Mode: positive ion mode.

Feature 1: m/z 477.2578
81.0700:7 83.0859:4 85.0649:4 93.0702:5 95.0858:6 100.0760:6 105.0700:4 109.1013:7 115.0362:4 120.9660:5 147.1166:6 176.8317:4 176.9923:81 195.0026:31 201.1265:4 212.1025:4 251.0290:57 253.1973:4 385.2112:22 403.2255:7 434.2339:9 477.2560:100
A weak lead: LPG O-15:1, C21H43O8P, [M+Na]+. Confidence 0.58. Retention time: 369 s.
Assigned peaks: 477.2560 C21H43NaO8P+ precursor | 403.2255 C20H36O6P+ | 385.2112 C18H35NaO5P+ | 251.0290 C6H13NaO7P+ | 201.1265 C14H17O+ | 195.0026 C3H9NaO6P+ | 176.9923 C3H7NaO5P+ | 147.1166 C11H15+ | 115.0362 C3H8NaO3+ | 109.1013 C8H13+ | 105.0700 C8H9+ | 95.0858 C7H11+ | 93.0702 C7H9+ | 85.0649 C5H9O+ | 83.0859 C6H11+ | 81.0700 C6H9+

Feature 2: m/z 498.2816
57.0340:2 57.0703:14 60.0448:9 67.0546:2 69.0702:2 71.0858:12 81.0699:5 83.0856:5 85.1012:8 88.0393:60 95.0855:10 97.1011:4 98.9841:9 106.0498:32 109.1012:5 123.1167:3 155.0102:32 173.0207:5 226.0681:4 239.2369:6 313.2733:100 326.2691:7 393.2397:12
A weak lead: LPS 16:0, C22H44NO9P, [M+H]+. Confidence 0.61. Retention time: 366 s.
Assigned peaks: 393.2397 C19H38O6P+ | 326.2691 C19H36NO3+ | 313.2733 C19H37O3+ | 239.2369 C16H31O+ | 173.0207 C3H10O6P+ | 155.0102 C3H8O5P+ | 109.1012 C8H13+ | 106.0498 C3H8NO3+ | 98.9841 H4O4P+ | 97.1011 C7H13+ | 95.0855 C7H11+ | 88.0393 C3H6NO2+ | 85.1012 C6H13+ | 83.0856 C6H11+ | 81.0699 C6H9+ | 71.0858 C5H11+ | 60.0448 C2H6NO+ | 57.0703 C4H9+

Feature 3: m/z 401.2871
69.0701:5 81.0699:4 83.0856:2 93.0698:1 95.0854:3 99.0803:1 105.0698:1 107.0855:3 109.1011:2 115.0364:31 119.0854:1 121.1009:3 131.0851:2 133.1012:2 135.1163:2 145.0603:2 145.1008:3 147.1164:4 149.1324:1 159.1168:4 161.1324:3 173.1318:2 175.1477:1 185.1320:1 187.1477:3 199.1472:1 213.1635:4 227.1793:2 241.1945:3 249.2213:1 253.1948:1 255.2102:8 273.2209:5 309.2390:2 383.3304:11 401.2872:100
Ion C20H42NaO6+, likely [M+Na]+ of C20H42O6; structure open. This scan alone may not settle the call. Confidence 0.80. Retention time: 364 s.
Assigned peaks: 401.2872 C20H42NaO6+ precursor | 309.2390 C17H34NaO3+ | 273.2209 C19H29O+ | 249.2213 C17H29O+ | 213.1635 C16H21+ | 187.1477 C14H19+ | 185.1320 C14H17+ | 173.1318 C13H17+ | 161.1324 C12H17+ | 159.1168 C12H15+ | 149.1324 C11H17+ | 147.1164 C11H15+ | 145.1008 C11H13+ | 133.1012 C10H13+ | 131.0851 C10H11+ | 115.0364 C3H8NaO3+ | 109.1011 C8H13+ | 107.0855 C8H11+ | 105.0698 C8H9+ | 95.0854 C7H11+ | 93.0698 C7H9+ | 83.0856 C6H11+ | 81.0699 C6H9+ | 69.0701 C5H9+

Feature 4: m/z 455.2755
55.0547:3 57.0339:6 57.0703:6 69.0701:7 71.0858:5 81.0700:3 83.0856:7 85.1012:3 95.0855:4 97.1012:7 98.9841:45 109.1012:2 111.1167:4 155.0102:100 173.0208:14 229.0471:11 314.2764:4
A weak lead: LPG O-15:1, C21H43O8P, [M+H]+. Confidence 0.51. Retention time: 366 s.
Assigned peaks: 229.0471 C6H14O7P+ | 173.0208 C3H10O6P+ | 155.0102 C3H8O5P+ | 98.9841 H4O4P+ | 97.1012 C7H13+ | 83.0856 C6H11+ | 71.0858 C5H11+ | 69.0701 C5H9+ | 57.0703 C4H9+ | 57.0339 C3H5O+

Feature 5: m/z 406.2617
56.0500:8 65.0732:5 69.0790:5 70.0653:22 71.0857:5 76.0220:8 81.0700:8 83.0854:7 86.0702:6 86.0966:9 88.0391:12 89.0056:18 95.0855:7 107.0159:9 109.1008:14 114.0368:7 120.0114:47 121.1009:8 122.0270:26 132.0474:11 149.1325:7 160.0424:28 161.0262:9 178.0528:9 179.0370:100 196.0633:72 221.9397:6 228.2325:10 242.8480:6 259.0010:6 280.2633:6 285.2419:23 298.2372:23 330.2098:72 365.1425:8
Best ion formula, uncertain: C20H40NO5S+. Confidence 0.85. Retention time: 368 s.
Structure candidates for C20H39NO5S [M+H]+, most likely first: CCCCCCCCCCCCCC(=O)NC(CSCC(O)CO)C(=O)O 0.15 | CCCCCCCCCCCCCC(=O)NC(CSC(CO)CO)C(=O)O 0.15 | something else 0.70
Assigned peaks: 330.2098 C17H32NO3S+ | 298.2372 C17H32NO3+ | 285.2419 C17H33O3+ | 280.2633 C18H34NO+ | 228.2325 C14H30NO+ | 196.0633 C6H14NO4S+ | 179.0370 C6H11O4S+ | 178.0528 C6H12NO3S+ | 161.0262 C6H9O3S+ | 160.0424 C6H10NO2S+ | 149.1325 C11H17+ | 132.0474 C5H10NOS+ | 122.0270 C3H8NO2S+ | 120.0114 C3H6NO2S+ | 114.0368 C5H8NS+ | 109.1008 C8H13+ | 107.0159 C3H7O2S+ | 95.0855 C7H11+ | 89.0056 C3H5OS+ | 88.0391 C3H6NO2+ | 86.0966 C5H12N+ | 83.0854 C6H11+ | 81.0700 C6H9+ | 76.0220 C2H6NS+ | 71.0857 C5H11+ | 70.0653 C4H8N+ | 56.0500 C3H6N+

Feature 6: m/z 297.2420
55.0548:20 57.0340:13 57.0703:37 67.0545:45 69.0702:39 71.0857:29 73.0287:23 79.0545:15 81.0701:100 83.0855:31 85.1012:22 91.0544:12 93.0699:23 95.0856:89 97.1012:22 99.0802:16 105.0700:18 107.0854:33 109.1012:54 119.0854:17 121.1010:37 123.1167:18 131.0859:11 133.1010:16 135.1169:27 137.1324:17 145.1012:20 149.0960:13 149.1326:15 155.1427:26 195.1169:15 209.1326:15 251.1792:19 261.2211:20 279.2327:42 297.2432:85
A weak lead: FA 18:1;O2, C18H34O4, [M+H-H2O]+. Confidence 0.53. Retention time: 368 s.
Assigned peaks: 297.2432 C18H33O3+ precursor | 279.2327 C18H31O2+ | 261.2211 C18H29O+ | 155.1427 C10H19O+ | 149.1326 C11H17+ | 149.0960 C10H13O+ | 145.1012 C11H13+ | 137.1324 C10H17+ | 133.1010 C10H13+ | 131.0859 C10H11+ | 123.1167 C9H15+ | 119.0854 C9H11+ | 109.1012 C8H13+ | 107.0854 C8H11+ | 105.0700 C8H9+ | 99.0802 C6H11O+ | 97.1012 C7H13+ | 95.0856 C7H11+ | 93.0699 C7H9+ | 91.0544 C7H7+ | 85.1012 C6H13+ | 83.0855 C6H11+ | 81.0701 C6H9+ | 79.0545 C6H7+ | 73.0287 C3H5O2+ | 71.0857 C5H11+ | 69.0702 C5H9+ | 67.0545 C5H7+ | 57.0703 C4H9+ | 57.0340 C3H5O+ | 55.0548 C4H7+

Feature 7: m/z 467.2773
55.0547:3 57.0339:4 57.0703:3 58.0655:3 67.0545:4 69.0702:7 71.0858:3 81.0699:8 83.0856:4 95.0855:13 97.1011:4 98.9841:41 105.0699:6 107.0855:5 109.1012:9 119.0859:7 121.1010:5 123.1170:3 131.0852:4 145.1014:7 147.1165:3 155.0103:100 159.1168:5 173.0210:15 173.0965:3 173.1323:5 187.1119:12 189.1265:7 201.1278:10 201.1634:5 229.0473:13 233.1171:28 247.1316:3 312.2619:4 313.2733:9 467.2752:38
Ion C22H44O8P+, likely [M+H]+ of C22H43O8P; structure open. Class: Glycerophospholipids. Confidence 0.88. Retention time: 369 s.
Assigned peaks: 467.2752 C22H44O8P+ precursor | 313.2733 C19H37O3+ | 233.1171 C14H17O3+ | 229.0473 C6H14O7P+ | 201.1634 C15H21+ | 201.1278 C14H17O+ | 189.1265 C13H17O+ | 187.1119 C13H15O+ | 173.1323 C13H17+ | 173.0210 C3H10O6P+ | 159.1168 C12H15+ | 155.0103 C3H8O5P+ | 145.1014 C11H13+ | 131.0852 C10H11+ | 119.0859 C9H11+ | 109.1012 C8H13+ | 107.0855 C8H11+ | 105.0699 C8H9+ | 98.9841 H4O4P+ | 95.0855 C7H11+ | 83.0856 C6H11+ | 81.0699 C6H9+ | 69.0702 C5H9+ | 67.0545 C5H7+

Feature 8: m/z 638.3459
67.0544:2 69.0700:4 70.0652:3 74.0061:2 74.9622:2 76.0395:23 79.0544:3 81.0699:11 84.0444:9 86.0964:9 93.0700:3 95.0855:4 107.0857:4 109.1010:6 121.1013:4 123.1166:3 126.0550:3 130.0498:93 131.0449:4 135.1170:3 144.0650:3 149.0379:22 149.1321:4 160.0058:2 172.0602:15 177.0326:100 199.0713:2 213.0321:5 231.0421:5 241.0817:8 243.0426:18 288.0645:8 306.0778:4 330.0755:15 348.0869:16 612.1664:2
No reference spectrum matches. No confident formula. By mass alone: 172.0602 C7H10NO4+, 130.0498 C5H8NO3+, 109.1010 C8H13+, 86.0964 C5H12N+, 84.0444 C4H6NO+, 81.0699 C6H9+, 76.0395 C2H6NO2+. Retention time: 367 s.

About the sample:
Source given for the study: environmental samples
Mass spectrometer: Q Exactive
Method: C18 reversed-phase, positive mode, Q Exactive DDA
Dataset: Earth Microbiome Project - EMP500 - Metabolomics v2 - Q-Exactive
